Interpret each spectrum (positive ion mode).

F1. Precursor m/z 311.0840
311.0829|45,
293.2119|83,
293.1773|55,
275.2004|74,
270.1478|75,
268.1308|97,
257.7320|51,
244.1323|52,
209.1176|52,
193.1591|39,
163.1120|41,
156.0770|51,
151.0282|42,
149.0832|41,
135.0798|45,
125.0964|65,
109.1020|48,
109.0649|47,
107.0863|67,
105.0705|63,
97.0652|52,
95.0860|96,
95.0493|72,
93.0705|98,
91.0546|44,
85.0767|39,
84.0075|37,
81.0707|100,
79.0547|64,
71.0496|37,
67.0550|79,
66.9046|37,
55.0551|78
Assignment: Ion formula probably C12H15N4O4S+. The call may need more than this one scan. Estimated probability 0.60. RT 593 s.
Fragment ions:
- 55.0551 = C4H7+
- 67.0550 = C5H7+
- 71.0496 = C4H7O+
- 79.0547 = C6H7+
- 81.0707 = C6H9+
- 84.0075 = C3H2NO2+
- 85.0767 = C4H9N2+
- 91.0546 = C7H7+
- 93.0705 = C7H9+
- 95.0493 = C6H7O+
- 95.0860 = C7H11+
- 97.0652 = C6H9O+
- 105.0705 = C8H9+
- 107.0863 = C8H11+
- 109.0649 = C7H9O+
- 109.1020 = C8H13+
- 125.0964 = C8H13O+
- 135.0798 = C9H11O+
- 149.0832 = C7H9N4+
- 156.0770 = C6H10N3O2+
- 209.1176 = C10H15N3O2+•
- 311.0829 = C12H15N4O4S+ precursor
Chance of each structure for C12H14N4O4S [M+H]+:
- Sulfadimethoxine, COc1cc(NS(=O)(=O)c2ccc(N)cc2)nc(OC)n1 0.38
- sulphamoprine, COc1cc(OC)nc(NS(=O)(=O)c2ccc(N)cc2)n1 0.09
- Sulfadoxine, COc1ncnc(NS(=O)(=O)c2ccc(N)cc2)c1OC 0.03
- other 0.50

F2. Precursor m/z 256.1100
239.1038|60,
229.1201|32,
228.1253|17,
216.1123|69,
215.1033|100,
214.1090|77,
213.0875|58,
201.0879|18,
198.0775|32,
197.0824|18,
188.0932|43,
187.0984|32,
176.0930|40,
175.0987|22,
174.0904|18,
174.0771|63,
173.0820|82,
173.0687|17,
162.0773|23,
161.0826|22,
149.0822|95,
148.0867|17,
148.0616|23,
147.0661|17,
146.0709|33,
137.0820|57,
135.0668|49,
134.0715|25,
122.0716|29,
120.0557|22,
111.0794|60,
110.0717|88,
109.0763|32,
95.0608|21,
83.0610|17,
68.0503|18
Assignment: Reads as magnesium adduct ion (MgC18H16+). Estimated probability 0.51. RT 672 s.

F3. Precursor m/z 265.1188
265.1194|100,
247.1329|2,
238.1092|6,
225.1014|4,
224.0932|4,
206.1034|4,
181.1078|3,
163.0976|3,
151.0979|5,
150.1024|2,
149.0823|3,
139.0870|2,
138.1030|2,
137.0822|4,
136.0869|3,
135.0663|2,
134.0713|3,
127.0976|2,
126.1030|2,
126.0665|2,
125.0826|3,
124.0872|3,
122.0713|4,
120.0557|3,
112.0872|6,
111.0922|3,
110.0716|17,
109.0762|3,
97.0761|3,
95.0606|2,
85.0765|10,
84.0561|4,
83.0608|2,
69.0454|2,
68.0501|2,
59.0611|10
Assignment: Ion formula probably C13H17N2O4+. This scan alone may not settle the call. Estimated probability 0.77. RT 676 s.
Fragment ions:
- 59.0611 = C2H7N2+
- 68.0501 = C4H6N+
- 69.0454 = C3H5N2+
- 83.0608 = C4H7N2+
- 85.0765 = C4H9N2+
- 95.0606 = C5H7N2+
- 97.0761 = C5H9N2+
- 109.0762 = C6H9N2+
- 111.0922 = C6H11N2+
- 135.0663 = C5H11O4+
- 139.0870 = C7H11N2O+
- 224.0932 = C11H14NO4+ (C2H3N lost)
- 225.1014 = C11H15NO4+•
- 238.1092 = C12H16NO4+ (HCN lost)
- 265.1194 = C13H17N2O4+ precursor

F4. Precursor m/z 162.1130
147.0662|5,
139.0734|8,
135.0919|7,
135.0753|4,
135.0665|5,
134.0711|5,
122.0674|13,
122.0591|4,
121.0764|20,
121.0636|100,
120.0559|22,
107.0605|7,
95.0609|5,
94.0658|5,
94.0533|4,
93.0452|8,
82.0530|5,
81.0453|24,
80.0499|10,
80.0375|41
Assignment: The ion is C7H16NO3+. This scan alone may not settle the call. Much of the strong signal is not assigned to this ion. RT 586 s.

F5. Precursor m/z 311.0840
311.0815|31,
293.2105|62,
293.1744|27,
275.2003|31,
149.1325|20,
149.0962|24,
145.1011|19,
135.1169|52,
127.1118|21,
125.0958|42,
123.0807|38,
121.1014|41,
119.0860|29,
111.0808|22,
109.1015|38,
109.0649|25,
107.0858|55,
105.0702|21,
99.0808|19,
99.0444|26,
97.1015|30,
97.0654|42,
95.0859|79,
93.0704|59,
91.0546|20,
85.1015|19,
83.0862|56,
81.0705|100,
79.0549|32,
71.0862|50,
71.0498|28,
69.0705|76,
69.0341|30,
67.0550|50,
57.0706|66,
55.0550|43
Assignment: Fragments with one fitting formula: 145.1011 C11H13+, 119.0860 C9H11+, 109.1015 C8H13+, 107.0858 C8H11+, 105.0702 C8H9+, 97.1015 C7H13+, 97.0654 C6H9O+, 95.0859 C7H11+, 93.0704 C7H9+, 91.0546 C7H7+, 85.1015 C6H13+, 83.0862 C6H11+, 81.0705 C6H9+, 79.0549 C6H7+, 71.0862 C5H11+, 71.0498 C4H7O+, 69.0705 C5H9+, 69.0341 C4H5O+, 67.0550 C5H7+, 57.0706 C4H9+, 55.0550 C4H7+. Candidate ion formulas, none certain: C19H16ClO2+ (91% of fragment height); C18H16O3P+ (91% of fragment height). RT 491 s.

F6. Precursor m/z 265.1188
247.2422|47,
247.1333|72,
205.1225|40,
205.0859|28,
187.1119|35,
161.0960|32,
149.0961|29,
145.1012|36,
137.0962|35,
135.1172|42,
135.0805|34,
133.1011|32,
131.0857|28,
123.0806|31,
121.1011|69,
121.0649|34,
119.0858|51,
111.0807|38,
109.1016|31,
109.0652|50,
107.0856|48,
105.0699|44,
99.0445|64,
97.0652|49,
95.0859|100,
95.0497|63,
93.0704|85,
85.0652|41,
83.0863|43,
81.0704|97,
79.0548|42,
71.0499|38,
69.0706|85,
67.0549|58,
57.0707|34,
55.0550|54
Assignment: [M+H]+ of C13H16N2O4, probably Phenylacetylglutamine, NC(=O)CCC(NC(=O)Cc1ccccc1)C(=O)O. Class: Carboxylic acids and derivatives. This scan alone may not settle the call. Estimated probability 0.75. RT 513 s.
Fragment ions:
- 55.0550 = C4H7+
- 57.0707 = C4H9+
- 67.0549 = C5H7+
- 69.0706 = C5H9+
- 71.0499 = C4H7O+
- 79.0548 = C6H7+
- 81.0704 = C6H9+
- 83.0863 = C6H11+
- 85.0652 = C5H9O+
- 93.0704 = C7H9+
- 95.0497 = C6H7O+
- 95.0859 = C7H11+
- 97.0652 = C6H9O+
- 99.0445 = C5H7O2+
- 105.0699 = C8H9+
- 107.0856 = C8H11+
- 109.0652 = C7H9O+
- 109.1016 = C8H13+
- 111.0807 = C7H11O+
- 119.0858 = C9H11+
- 121.0649 = C8H9O+
- 121.1011 = C9H13+
- 131.0857 = C10H11+
- 133.1011 = C10H13+
- 135.0805 = C9H11O+
- 135.1172 = C10H15+
- 137.0962 = C9H13O+
- 145.1012 = C11H13+
- 149.0961 = C10H13O+
- 161.0960 = C11H13O+
- 205.0859 = C12H13O3+ (CH4N2O lost)
Chance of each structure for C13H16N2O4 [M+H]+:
- Phenylacetylglutamine, NC(=O)CCC(NC(=O)Cc1ccccc1)C(=O)O 0.75
- other 0.25

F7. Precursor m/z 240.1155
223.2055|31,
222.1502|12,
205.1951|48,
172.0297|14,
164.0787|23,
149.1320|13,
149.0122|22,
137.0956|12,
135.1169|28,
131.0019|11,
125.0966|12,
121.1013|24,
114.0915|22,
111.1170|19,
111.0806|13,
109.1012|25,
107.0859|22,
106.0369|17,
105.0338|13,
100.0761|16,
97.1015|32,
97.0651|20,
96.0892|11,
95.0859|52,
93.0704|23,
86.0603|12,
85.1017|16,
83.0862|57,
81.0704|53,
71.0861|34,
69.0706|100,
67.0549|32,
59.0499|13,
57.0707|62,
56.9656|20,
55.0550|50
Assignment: Ion formula probably C13H19ClNO+. Estimated probability 0.53. RT 515 s.
Fragment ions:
- 55.0550 = C4H7+
- 57.0707 = C4H9+
- 59.0499 = C3H7O+
- 67.0549 = C5H7+
- 69.0706 = C5H9+
- 71.0861 = C5H11+
- 81.0704 = C6H9+
- 83.0862 = C6H11+
- 85.1017 = C6H13+
- 86.0603 = C4H8NO+
- 93.0704 = C7H9+
- 95.0859 = C7H11+
- 97.0651 = C6H9O+
- 97.1015 = C7H13+
- 100.0761 = C5H10NO+
- 105.0338 = C7H5O+
- 107.0859 = C8H11+
- 109.1012 = C8H13+
- 111.0806 = C7H11O+
- 111.1170 = C8H15+
- 114.0915 = C6H12NO+
- 121.1013 = C9H13+
- 125.0966 = C8H13O+
- 135.1169 = C10H15+
- 137.0956 = C9H13O+
- 149.1320 = C11H17+ (C2H2ClNO lost)

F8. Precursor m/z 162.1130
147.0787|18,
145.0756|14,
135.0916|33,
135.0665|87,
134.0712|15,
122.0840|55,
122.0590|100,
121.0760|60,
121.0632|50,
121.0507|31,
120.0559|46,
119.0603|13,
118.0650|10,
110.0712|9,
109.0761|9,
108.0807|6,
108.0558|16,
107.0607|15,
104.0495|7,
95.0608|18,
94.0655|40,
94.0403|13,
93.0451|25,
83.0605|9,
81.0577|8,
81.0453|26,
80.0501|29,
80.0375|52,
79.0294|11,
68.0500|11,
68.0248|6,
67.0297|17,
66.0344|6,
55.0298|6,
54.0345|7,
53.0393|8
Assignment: The ion is C7H16NO3+. This scan alone may not settle the call. Much of the strong signal is not assigned to this ion. RT 676 s.

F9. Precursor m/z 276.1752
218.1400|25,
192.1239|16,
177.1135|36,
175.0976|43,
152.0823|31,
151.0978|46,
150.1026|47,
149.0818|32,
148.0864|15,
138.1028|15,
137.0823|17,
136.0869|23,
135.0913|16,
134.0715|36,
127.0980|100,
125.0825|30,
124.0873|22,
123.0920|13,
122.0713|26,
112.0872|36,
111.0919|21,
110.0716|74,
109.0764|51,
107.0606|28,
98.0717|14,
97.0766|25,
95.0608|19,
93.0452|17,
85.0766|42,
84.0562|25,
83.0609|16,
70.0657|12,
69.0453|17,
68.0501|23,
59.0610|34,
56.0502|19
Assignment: Fragments with one fitting formula: 111.0919 C6H11N2+, 97.0766 C5H9N2+, 85.0766 C4H9N2+, 83.0609 C4H7N2+, 70.0657 C4H8N+, 69.0453 C3H5N2+, 68.0501 C4H6N+, 59.0610 C2H7N2+, 56.0502 C3H6N+. RT 678 s.

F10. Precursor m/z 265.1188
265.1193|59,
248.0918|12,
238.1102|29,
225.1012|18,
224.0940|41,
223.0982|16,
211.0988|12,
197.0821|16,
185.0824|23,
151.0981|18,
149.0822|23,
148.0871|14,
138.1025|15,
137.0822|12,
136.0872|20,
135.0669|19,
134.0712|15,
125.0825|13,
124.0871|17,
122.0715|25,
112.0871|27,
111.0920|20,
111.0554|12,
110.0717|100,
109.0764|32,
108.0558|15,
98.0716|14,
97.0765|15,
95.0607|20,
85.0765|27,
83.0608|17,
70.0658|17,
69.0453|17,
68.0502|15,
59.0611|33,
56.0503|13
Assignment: Ion formula probably C13H17N2O4+. This scan alone may not settle the call. Estimated probability 0.79. RT 696 s.
Fragment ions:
- 56.0503 = C3H6N+
- 59.0611 = C2H7N2+
- 68.0502 = C4H6N+
- 69.0453 = C3H5N2+
- 70.0658 = C4H8N+
- 83.0608 = C4H7N2+
- 85.0765 = C4H9N2+
- 95.0607 = C5H7N2+
- 97.0765 = C5H9N2+
- 109.0764 = C6H9N2+
- 111.0554 = C5H7N2O+
- 111.0920 = C6H11N2+
- 135.0669 = C8H9NO+•
- 185.0824 = C9H13O4+ (C4H4N2 lost)
- 197.0821 = C10H13O4+ (C3H4N2 lost)
- 223.0982 = C12H15O4+ (CH2N2 lost)
- 225.1012 = C11H15NO4+•
- 248.0918 = C13H14NO4+ (NH3 lost)
- 265.1193 = C13H17N2O4+ precursor

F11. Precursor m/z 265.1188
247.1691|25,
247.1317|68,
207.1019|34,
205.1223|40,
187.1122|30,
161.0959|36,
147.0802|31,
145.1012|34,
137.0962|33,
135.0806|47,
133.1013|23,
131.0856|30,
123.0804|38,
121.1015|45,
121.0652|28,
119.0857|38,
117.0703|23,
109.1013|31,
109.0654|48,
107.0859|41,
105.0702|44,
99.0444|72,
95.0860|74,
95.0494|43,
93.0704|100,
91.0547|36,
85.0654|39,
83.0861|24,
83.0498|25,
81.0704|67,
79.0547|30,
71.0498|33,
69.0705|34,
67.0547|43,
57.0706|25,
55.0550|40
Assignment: [M+H]+ of C13H16N2O4, probably Phenylacetylglutamine, NC(=O)CCC(NC(=O)Cc1ccccc1)C(=O)O. Class: Carboxylic acids and derivatives. This scan alone may not settle the call. Estimated probability 0.73. RT 485 s.
Fragment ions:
- 55.0550 = C4H7+
- 57.0706 = C4H9+
- 67.0547 = C5H7+
- 69.0705 = C5H9+
- 71.0498 = C4H7O+
- 79.0547 = C6H7+
- 81.0704 = C6H9+
- 83.0498 = C5H7O+
- 83.0861 = C6H11+
- 85.0654 = C5H9O+
- 91.0547 = C7H7+ benzyl/tropylium
- 93.0704 = C7H9+
- 95.0494 = C6H7O+
- 95.0860 = C7H11+
- 99.0444 = C5H7O2+
- 105.0702 = C8H9+
- 107.0859 = C8H11+
- 109.0654 = C7H9O+
- 109.1013 = C8H13+
- 117.0703 = C9H9+
- 119.0857 = C9H11+
- 121.0652 = C8H9O+
- 121.1015 = C9H13+
- 131.0856 = C10H11+
- 133.1013 = C10H13+
- 135.0806 = C9H11O+
- 137.0962 = C9H13O+
- 145.1012 = C11H13+
- 147.0802 = C10H11O+
- 161.0959 = C11H13O+
- 207.1019 = C12H15O3+ (CH2N2O lost)
Chance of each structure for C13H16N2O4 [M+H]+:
- Phenylacetylglutamine, NC(=O)CCC(NC(=O)Cc1ccccc1)C(=O)O 0.73
- other 0.27

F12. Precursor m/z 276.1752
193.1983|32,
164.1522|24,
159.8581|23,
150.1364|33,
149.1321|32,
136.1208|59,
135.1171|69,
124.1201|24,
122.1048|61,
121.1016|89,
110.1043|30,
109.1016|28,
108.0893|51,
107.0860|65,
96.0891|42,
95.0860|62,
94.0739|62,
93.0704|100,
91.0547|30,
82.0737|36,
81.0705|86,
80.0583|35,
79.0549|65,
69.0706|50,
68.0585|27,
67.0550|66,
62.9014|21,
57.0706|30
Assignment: The ion is C20H22N+. This scan alone may not settle the call. Estimated probability 0.97. RT 515 s.
Fragment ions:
- 57.0706 = C4H9+
- 67.0550 = C5H7+
- 69.0706 = C5H9+
- 79.0549 = C6H7+
- 81.0705 = C6H9+
- 91.0547 = C7H7+
- 93.0704 = C7H9+
- 95.0860 = C7H11+
- 107.0860 = C8H11+
- 109.1016 = C8H13+
- 121.1016 = C9H13+
- 135.1171 = C10H15+
- 149.1321 = C11H17+

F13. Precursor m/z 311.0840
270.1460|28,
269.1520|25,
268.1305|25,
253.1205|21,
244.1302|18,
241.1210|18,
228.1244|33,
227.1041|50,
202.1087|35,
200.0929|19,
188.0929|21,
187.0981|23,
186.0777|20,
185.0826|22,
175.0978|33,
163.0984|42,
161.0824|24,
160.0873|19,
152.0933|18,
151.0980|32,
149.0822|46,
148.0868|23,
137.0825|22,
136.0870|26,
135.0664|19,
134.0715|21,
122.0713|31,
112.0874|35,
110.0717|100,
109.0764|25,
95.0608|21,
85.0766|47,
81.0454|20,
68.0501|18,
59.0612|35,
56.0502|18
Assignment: Fragments with one fitting formula: 109.0764 C6H9N2+, 95.0608 C5H7N2+, 85.0766 C4H9N2+, 81.0454 C4H5N2+, 68.0501 C4H6N+, 59.0612 C2H7N2+, 56.0502 C3H6N+. RT 703 s.

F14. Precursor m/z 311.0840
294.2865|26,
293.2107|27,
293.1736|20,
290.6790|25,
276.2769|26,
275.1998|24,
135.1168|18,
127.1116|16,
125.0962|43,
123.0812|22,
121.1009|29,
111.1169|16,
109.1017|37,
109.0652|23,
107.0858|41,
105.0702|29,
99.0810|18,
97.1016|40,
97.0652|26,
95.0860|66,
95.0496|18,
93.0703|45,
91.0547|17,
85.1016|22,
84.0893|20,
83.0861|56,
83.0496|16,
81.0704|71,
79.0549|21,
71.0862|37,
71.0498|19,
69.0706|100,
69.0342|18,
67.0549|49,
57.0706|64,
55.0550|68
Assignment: Fragments with one fitting formula: 109.1017 C8H13+, 107.0858 C8H11+, 105.0702 C8H9+, 99.0810 C6H11O+, 97.1016 C7H13+, 95.0860 C7H11+, 93.0703 C7H9+, 91.0547 C7H7+, 85.1016 C6H13+, 83.0861 C6H11+, 81.0704 C6H9+, 79.0549 C6H7+, 71.0862 C5H11+, 71.0498 C4H7O+, 69.0706 C5H9+, 69.0342 C4H5O+, 67.0549 C5H7+, 57.0706 C4H9+, 55.0550 C4H7+. Candidate ion formulas, none certain: C19H16ClO2+ (85% of fragment height); C18H16O3P+ (85% of fragment height). RT 512 s.

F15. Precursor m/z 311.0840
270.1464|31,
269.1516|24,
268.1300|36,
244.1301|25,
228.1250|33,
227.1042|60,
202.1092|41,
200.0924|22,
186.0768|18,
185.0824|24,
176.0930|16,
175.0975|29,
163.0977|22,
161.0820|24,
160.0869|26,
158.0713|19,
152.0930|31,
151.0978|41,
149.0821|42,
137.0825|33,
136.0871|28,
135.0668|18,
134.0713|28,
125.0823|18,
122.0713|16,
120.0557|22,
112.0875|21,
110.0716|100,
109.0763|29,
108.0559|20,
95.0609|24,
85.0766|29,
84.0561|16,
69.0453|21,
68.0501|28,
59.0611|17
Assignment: Fragments with one fitting formula: 109.0763 C6H9N2+, 95.0609 C5H7N2+, 85.0766 C4H9N2+, 69.0453 C3H5N2+, 68.0501 C4H6N+, 59.0611 C2H7N2+. RT 676 s.

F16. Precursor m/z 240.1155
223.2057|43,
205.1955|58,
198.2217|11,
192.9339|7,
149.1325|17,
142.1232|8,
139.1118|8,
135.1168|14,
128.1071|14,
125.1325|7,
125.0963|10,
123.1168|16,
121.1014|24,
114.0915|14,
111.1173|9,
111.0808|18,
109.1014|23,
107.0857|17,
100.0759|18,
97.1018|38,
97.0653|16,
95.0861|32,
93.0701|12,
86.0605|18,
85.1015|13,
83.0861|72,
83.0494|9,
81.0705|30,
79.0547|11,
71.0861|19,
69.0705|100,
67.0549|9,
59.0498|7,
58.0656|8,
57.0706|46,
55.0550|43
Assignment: Ion formula probably C13H19ClNO+. Estimated probability 0.53. RT 552 s.
Fragment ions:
- 55.0550 = C4H7+
- 57.0706 = C4H9+
- 58.0656 = C3H8N+
- 59.0498 = C3H7O+
- 67.0549 = C5H7+
- 69.0705 = C5H9+
- 71.0861 = C5H11+
- 79.0547 = C6H7+
- 81.0705 = C6H9+
- 83.0494 = C5H7O+
- 83.0861 = C6H11+
- 85.1015 = C6H13+
- 86.0605 = C4H8NO+
- 93.0701 = C7H9+
- 95.0861 = C7H11+
- 97.0653 = C6H9O+
- 97.1018 = C7H13+
- 100.0759 = C5H10NO+
- 107.0857 = C8H11+
- 109.1014 = C8H13+
- 111.0808 = C7H11O+
- 111.1173 = C8H15+
- 114.0915 = C6H12NO+
- 121.1014 = C9H13+
- 123.1168 = C9H15+
- 125.0963 = C8H13O+
- 125.1325 = C9H17+
- 128.1071 = C7H14NO+
- 135.1168 = C10H15+
- 139.1118 = C9H15O+
- 142.1232 = C8H16NO+ (C5H3Cl lost)
- 149.1325 = C11H17+ (C2H2ClNO lost)

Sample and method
Source given for the study: chemicals
Mass spectrometer: Q Exactive Plus
Setting: Metal surface
Dose: 10 uM
Time: 45 min
Material: phenylacetyl L-glutamine
Title: Swabbing Project Massive Documents data
